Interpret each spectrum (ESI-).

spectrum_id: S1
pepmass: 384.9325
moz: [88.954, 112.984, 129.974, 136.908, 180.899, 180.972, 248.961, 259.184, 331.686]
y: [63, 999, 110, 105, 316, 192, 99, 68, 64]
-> Likely inorganic or metal-containing ion. (p = 0.80). Elutes at 1067 s. Energy setting: 25.

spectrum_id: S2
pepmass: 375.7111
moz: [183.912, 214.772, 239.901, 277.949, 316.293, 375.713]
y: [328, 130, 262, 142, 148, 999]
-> Likely inorganic or metal-containing ion. (p = 0.65). Elutes at 1068 s. Energy setting: 25.

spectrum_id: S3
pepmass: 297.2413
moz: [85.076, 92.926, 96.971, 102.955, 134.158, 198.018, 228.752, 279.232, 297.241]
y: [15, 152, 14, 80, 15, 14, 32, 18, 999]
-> Likely inorganic or metal-containing ion. (p = 0.80). Elutes at 1068 s. Energy setting: 25.

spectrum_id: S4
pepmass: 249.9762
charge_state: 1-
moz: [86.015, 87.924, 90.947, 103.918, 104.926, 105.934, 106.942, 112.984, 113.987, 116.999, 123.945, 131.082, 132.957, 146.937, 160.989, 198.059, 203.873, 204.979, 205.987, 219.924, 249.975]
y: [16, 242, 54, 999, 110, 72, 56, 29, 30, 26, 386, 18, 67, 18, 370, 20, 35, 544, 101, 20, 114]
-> Likely inorganic or metal-containing ion. (p = 0.80). Elutes at 1069 s. Energy setting: 25.

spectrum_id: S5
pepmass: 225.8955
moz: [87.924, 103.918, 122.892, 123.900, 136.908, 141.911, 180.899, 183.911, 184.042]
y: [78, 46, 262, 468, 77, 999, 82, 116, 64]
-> Likely inorganic or metal-containing ion. (p = 0.80). Elutes at 1068 s. Energy setting: 25.

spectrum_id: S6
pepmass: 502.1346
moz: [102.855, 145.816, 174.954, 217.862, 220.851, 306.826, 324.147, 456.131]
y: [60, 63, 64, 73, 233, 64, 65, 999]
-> Formula candidates: C21H28NO11S- 0.19. Elutes at 1066 s. Energy setting: 25.

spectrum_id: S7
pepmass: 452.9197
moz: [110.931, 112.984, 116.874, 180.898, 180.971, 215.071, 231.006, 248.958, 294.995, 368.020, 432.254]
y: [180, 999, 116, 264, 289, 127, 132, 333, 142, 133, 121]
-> Likely inorganic or metal-containing ion. (p = 0.80). Elutes at 1069 s. Energy setting: 25.

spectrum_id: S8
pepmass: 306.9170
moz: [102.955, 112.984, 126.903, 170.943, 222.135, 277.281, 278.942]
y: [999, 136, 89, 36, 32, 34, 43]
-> Likely inorganic or metal-containing ion. (p = 0.80). Elutes at 1070 s. Energy setting: 25.

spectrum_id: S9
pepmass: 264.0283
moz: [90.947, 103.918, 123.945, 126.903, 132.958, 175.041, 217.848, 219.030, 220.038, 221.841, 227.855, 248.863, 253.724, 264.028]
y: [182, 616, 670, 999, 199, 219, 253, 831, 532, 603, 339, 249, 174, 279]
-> Likely inorganic or metal-containing ion. (p = 0.80). Elutes at 1069 s. Energy setting: 25.

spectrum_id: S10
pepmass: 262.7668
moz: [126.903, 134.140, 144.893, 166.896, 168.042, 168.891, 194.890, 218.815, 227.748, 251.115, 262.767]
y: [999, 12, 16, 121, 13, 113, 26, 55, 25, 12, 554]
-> Likely inorganic or metal-containing ion. (p = 0.80). Elutes at 1067 s. Energy setting: 25.

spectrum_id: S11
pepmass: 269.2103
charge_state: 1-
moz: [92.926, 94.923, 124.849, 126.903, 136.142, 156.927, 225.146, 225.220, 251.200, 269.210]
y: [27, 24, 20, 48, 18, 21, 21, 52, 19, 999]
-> Ion formula probably C16H29O3-. Elutes at 1066 s. Energy setting: 25.

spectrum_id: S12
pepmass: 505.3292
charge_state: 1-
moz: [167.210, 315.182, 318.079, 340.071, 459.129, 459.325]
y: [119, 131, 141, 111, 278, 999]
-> Ion formula probably C33H45O4-. Elutes at 1066 s. Energy setting: 25.

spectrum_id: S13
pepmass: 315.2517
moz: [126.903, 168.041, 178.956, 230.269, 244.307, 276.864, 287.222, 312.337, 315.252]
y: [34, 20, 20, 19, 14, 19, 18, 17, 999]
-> Ion formula probably C18H35O4-. Elutes at 1066 s. Energy setting: 25.

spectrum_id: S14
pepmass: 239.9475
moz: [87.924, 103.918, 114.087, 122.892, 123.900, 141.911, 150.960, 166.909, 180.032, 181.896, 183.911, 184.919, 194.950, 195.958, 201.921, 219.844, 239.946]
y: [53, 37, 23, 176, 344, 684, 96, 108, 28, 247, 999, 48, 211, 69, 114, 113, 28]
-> Likely inorganic or metal-containing ion. (p = 0.80). Elutes at 1070 s. Energy setting: 25.

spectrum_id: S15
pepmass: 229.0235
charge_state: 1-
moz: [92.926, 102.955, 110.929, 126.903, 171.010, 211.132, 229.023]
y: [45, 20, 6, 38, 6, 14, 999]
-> Likely inorganic or metal-containing ion. (p = 0.80). Elutes at 1069 s. Energy setting: 25.

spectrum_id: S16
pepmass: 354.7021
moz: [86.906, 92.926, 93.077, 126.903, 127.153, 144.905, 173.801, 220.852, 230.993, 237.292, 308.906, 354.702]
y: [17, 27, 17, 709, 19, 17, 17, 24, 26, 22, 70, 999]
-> Likely inorganic or metal-containing ion. (p = 0.80). Elutes at 1070 s. Energy setting: 25.

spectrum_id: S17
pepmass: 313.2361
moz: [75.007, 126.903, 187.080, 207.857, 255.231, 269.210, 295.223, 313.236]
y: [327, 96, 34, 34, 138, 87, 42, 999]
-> Ion C18H33O4-, likely [M-H]- of C18H34O4; structure open. (p = 0.77). Elutes at 1067 s. Energy setting: 25.
Ranked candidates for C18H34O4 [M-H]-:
  2-hexadecanoyloxyacetic acid, CCCCCCCCCCCCCCCC(=O)OCC(=O)O (47%)
  none of these (53%)
Peaks:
  m/z 75.007 C2H3O3-
  m/z 255.231 C16H31O2-
  m/z 269.210 C16H29O3-
  m/z 313.236 precursor

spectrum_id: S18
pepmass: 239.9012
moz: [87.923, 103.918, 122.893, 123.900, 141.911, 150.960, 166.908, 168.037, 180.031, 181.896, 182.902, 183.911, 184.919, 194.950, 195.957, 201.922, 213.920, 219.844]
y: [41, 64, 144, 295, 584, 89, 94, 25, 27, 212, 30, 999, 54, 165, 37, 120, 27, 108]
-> Likely inorganic or metal-containing ion. (p = 0.80) The spectrum may be mixed. Elutes at 1069 s. Energy setting: 25.

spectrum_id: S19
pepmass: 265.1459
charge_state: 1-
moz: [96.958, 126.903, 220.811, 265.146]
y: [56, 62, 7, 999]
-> Likely inorganic or metal-containing ion. (p = 0.80). Elutes at 1069 s. Energy setting: 25.

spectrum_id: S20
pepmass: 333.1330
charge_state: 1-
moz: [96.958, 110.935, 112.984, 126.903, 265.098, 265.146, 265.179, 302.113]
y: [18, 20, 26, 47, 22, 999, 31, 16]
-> [M-H+HCOONa]- of C12H26O4S; a weak lead is Dodecyl sulfate, CCCCCCCCCCCCOS(=O)(=O)O or something close to it. This ion alone may not settle the call. (p = 0.70). Elutes at 1068 s. Energy setting: 25.
Peaks:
  m/z 265.146 C12H25O4S-

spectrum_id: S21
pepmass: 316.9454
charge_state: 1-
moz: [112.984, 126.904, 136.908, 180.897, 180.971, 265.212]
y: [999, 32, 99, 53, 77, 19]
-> Likely inorganic or metal-containing ion. (p = 0.80). Elutes at 1066 s. Energy setting: 25.

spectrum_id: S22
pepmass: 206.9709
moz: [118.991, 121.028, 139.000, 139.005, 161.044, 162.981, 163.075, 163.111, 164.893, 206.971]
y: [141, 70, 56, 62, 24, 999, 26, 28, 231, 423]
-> Likely inorganic or metal-containing ion. (p = 0.80). Elutes at 1066 s. Energy setting: 25.

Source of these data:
Source: Mus musculus
Mass spectrometer: Thermo Q Exactive Plus Orbitrap
Time: 16 weeks
Method: negative mode, reversed phase C18
Material: liver
Treatment: high-fat diet
Genotype: wild type
Run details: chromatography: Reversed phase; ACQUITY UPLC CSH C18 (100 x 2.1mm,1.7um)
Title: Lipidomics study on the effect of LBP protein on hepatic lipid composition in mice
